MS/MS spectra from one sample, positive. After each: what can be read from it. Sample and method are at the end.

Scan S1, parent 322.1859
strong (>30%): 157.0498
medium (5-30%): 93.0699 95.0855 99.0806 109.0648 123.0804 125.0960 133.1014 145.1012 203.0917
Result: Fragments: 203.0917 C9H15O5+, 157.0498 C7H9O4+, 145.1012 C11H13+, 109.0648 C7H9O+, 95.0855 C7H11+, 93.0699 C7H9+. C14H28NO7+; most likely C14H24O7 as [M+NH4]+. No structure assigned. Eluted at 3.4 min.

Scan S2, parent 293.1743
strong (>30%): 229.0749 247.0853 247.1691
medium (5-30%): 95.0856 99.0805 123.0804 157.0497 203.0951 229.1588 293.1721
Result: Losses from the precursor: CH2O2 to 247.1691, CH2O2 + H2O to 229.1588. Ion formula probably C17H25O4+. This scan alone may not settle the call. Much of the strong signal is not assigned to this ion. Eluted at 3.5 min.

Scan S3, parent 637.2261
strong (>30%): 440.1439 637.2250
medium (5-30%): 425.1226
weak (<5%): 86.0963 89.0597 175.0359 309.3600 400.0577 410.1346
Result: Tentatively COc1ccc(C(O)C(CO)Oc2c(OC)cc(C3OCC4C(c5cc(OC)c(O)c(OC)c5)OCC34)cc2OC)cc1O or a related isomer (C32H38O12, [M+Na]+). Eluted at 3.5 min.
Possible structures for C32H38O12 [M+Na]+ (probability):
0.30 buddlenol C, COc1cc(C(O)C(CO)Oc2c(OC)cc(C3OCC4C(c5cc(OC)c(O)c(OC)c5)OCC34)cc2OC)ccc1O
0.07 COc1ccc(C(O)C(CO)Oc2c(OC)cc(C3OCC4C(c5cc(OC)c(O)c(OC)c5)OCC34)cc2OC)cc1O
0.07 COc1cc(C2OCC3C(c4cc(OC)c(OC(CO)C(O)c5cccc(O)c5OC)c(OC)c4)OCC23)cc(OC)c1O
0.06 COc1cc(C(O)C(OC)Oc2c(OC)cc(C3OCC4C(c5cc(OC)c(O)c(OC)c5)OCC34)cc2OC)ccc1O
0.03 COc1cc(C(O)C(CO)Oc2c(OC)cc(C3OC(c4cc(OC)c(O)c(OC)c4)C4COCC34)cc2OC)ccc1O
0.47 something else

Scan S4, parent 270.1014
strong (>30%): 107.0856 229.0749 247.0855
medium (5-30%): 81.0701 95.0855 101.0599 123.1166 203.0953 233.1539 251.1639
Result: Fragments with one fitting formula: 123.1166 C9H15+, 107.0856 C8H11+, 101.0599 C5H9O2+, 95.0855 C7H11+, 81.0701 C6H9+. Formula: undetermined. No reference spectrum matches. Eluted at 3.5 min.

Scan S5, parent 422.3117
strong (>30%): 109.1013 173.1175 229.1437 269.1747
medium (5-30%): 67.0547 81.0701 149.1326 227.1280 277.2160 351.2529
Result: Fragment formulas: 229.1437 C12H21O4+, 173.1175 C9H17O3+, 109.1013 C8H13+. Likely the lipid MG 18:1;O3 (C21H40O7, [M+NH4]+). Eluted at 3.6 min.

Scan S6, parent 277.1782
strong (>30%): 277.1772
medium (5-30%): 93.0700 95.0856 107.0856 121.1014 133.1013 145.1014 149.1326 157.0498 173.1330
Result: Main product ions: 107.0856 C8H11+, 95.0856 C7H11+. Ion formula probably C15H26NaO3+. Eluted at 3.5 min.

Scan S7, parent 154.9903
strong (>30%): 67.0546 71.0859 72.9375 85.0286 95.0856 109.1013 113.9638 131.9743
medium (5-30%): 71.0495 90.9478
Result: Likely iron adduct ion: FeC4H7N2O+. This scan alone may not settle the call. Eluted at 3.4 min.

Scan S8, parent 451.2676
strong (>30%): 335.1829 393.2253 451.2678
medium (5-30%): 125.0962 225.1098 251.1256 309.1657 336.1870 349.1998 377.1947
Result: Ion formula probably C25H39O7+. This scan alone may not settle the call. Eluted at 3.6 min.

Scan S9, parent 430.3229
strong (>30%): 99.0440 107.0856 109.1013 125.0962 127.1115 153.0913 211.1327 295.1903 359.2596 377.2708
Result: Fragments with one fitting formula: 109.1013 C8H13+, 107.0856 C8H11+. Formula: undetermined. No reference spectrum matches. Eluted at 3.6 min.

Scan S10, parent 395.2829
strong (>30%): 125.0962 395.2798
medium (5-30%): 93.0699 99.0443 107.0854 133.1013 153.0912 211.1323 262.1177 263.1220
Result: Fragments with one fitting formula: 133.1013 C10H13+, 107.0854 C8H11+, 99.0443 C5H7O2+, 93.0699 C7H9+. Formula: undetermined. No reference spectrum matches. Eluted at 3.6 min.

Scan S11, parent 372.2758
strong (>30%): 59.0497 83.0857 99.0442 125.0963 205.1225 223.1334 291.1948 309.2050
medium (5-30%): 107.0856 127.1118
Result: Ion formula probably C20H38NO5+. This scan alone may not settle the call. Eluted at 3.6 min.

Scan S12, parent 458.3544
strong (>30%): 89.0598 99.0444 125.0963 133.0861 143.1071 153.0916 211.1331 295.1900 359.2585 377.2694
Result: Fragments with one fitting formula: 143.1071 C8H15O2+, 125.0963 C8H13O+, 99.0444 C5H7O2+, 89.0598 C4H9O2+. Often a marker: 89.0598 (polyethylene glycol unit); isomers are possible. Formula: undetermined. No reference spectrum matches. Eluted at 3.6 min.

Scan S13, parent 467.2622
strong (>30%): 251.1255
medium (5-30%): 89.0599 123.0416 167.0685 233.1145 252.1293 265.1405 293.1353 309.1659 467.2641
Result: Main product ions: 293.1353 C14H22NaO5+, 265.1405 C13H22NaO4+, 251.1255 C12H20NaO4+, 233.1145 C12H18NaO3+. Ion formula probably C23H40NaO8+. Eluted at 3.6 min.

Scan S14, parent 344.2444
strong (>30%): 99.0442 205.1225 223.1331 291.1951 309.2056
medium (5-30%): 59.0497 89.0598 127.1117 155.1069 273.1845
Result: C18H34NO5+; most likely C18H30O5 as [M+NH4]+. No structure assigned. Eluted at 3.6 min.

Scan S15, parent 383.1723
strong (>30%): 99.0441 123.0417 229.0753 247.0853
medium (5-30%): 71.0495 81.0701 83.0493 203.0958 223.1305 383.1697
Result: Main product ions: 247.0853 C14H12N2NaO+, 229.0753 C16H9N2+, 123.0417 C5H8NaO2+, 99.0441 C5H7O2+. Ion formula probably C18H24N4NaO4+. Eluted at 3.5 min.

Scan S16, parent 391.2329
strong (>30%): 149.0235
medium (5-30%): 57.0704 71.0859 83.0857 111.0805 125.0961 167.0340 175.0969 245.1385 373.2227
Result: Losses from the precursor: H2O to 373.2227. Fragments: 373.2227 C19H33O7+, 149.0235 C8H5O3+, 83.0857 C6H11+. Ion formula probably C19H35O8+. Eluted at 3.6 min.

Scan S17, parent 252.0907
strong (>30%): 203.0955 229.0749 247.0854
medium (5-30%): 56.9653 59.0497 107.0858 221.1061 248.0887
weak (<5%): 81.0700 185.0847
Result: Fragments with one fitting formula: 107.0858 C8H11+, 59.0497 C3H7O+. Formula: undetermined. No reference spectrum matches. Eluted at 3.5 min.

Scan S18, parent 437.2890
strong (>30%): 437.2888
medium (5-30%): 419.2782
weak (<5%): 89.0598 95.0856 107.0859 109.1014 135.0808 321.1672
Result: Losses from the precursor: H2O to 419.2782. Ion formula probably C23H42NaO6+. Eluted at 3.6 min.
Possible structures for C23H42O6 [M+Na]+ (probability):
0.09 CCC1OC(=O)C(C)C(C)C(C)C(C)C(C)(O)CC(C)C(=O)C(C)C(O)C1(C)O
0.05 CC(C)CC1OC(=O)C(C)C(O)C(C)C(O)C(C)CC(C)C(=O)C(C)C(O)C1C
0.05 CCCCCC(O)C1CCC(C(O)CCC(O)CC(O)CC2=CC(C)OC2C)O1
0.81 something else

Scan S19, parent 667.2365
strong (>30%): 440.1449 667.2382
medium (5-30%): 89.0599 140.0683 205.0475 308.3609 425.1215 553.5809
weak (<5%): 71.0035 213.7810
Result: Ion formula probably C33H40NaO13+. Eluted at 3.4 min.
Possible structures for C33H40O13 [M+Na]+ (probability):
0.46 COc1cc(C2OCC3C(c4cc(OC)c(OC(CO)C(O)c5ccc(OC)c(O)c5OC)c(OC)c4)OCC23)cc(OC)c1O
0.08 COc1cc(C(O)C(CO)Oc2c(OC)cc(C3OCC4C(c5cc(OC)c(O)c(OC)c5)OCC34)cc2OC)cc(OC)c1O
0.46 something else

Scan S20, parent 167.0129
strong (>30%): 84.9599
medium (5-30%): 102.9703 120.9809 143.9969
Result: Reads as inorganic or metal-containing ion. Eluted at 3.5 min.

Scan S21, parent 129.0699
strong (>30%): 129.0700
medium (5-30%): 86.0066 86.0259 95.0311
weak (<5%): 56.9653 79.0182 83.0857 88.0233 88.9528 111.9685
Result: Ion formula probably C10H9+. Eluted at 3.5 min.

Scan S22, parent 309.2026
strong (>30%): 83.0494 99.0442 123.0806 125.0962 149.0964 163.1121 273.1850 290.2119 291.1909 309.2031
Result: Fragments with one fitting formula: 83.0494 C5H7O+. Formula: undetermined. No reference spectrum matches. Eluted at 3.5 min.

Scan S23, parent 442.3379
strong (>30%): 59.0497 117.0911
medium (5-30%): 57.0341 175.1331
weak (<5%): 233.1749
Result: Likely PPG (7), CC(O)COC(C)COC(C)COC(C)COC(C)COC(C)COC(C)CO (C21H44O8, [M+NH4]+). Class: Organooxygen compounds. Eluted at 3.5 min.
Possible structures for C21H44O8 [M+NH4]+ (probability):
0.86 PPG (7), CC(O)COC(C)COC(C)COC(C)COC(C)COC(C)COC(C)CO
0.03 CC(O)COCC(C)OCC(C)OCC(C)OCC(C)OCC(C)OCC(C)O
0.11 something else

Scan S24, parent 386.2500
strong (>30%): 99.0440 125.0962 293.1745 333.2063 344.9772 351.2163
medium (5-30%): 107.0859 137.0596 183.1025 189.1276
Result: Fragments with one fitting formula: 107.0859 C8H11+. Formula: undetermined. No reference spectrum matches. Eluted at 3.6 min.

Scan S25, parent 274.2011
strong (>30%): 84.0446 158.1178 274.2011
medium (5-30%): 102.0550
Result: Fragments: 158.1178 C8H16NO2+, 102.0550 C4H8NO2+, 84.0446 C4H6NO+. Ion formula probably C14H28NO4+. Eluted at 3.4 min.

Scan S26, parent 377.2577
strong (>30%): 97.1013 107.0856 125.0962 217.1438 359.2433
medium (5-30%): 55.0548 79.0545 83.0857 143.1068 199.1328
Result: Fragments with one fitting formula: 107.0856 C8H11+, 97.1013 C7H13+, 83.0857 C6H11+, 79.0545 C6H7+, 55.0548 C4H7+. Formula: undetermined. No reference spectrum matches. Eluted at 3.6 min.

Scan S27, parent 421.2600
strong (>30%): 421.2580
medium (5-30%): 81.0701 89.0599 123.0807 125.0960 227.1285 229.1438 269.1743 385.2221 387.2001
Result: Fragments with one fitting formula: 123.0807 C8H11O+, 89.0599 C4H9O2+, 81.0701 C6H9+. Often a marker: 89.0599 (polyethylene glycol unit); isomers are possible. Candidate ion formulas, none certain: C24H37O6+, score 0.25. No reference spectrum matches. Eluted at 3.5 min.

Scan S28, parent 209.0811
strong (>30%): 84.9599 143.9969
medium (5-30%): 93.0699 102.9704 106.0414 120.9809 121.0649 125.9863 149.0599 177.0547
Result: Losses from the precursor: C2H4O2 to 149.0599. The ion is C11H13O4+. This scan alone may not settle the call. Much of the strong signal is not assigned to this ion. Eluted at 3.6 min.

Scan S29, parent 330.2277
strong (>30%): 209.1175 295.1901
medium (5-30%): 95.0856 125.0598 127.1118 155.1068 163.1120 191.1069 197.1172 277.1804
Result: Losses from the precursor: H2O + NH3 to 295.1901. C17H32NO5+; most likely C17H28O5 as [M+NH4]+. No structure assigned. Much of the strong signal is not assigned to this ion. Eluted at 3.4 min.

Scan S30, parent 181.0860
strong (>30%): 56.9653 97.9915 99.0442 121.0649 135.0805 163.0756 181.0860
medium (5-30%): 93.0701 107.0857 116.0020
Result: Losses from the precursor: H2O to 163.0756, CH2O2 to 135.0805, C2H4O2 to 121.0649, C2H2O3 to 107.0857. C10H13O3+; most likely C10H12O3 as [M+H]+. No structure assigned. Eluted at 3.5 min.

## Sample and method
Species: Homo sapiens
MS platform: Q Exactive
Study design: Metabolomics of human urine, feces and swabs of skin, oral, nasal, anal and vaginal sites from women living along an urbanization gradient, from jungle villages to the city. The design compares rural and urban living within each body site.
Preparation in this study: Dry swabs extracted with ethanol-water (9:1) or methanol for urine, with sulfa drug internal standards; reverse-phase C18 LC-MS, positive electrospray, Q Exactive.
Run details: method: C18 positive ESI, Q Exactive; extract: ethanol-water (9:1); clinical group: healthy; material: vagina
Study: Amerindians UrbanizationGradient
Tags: feces, urine, skin, urban
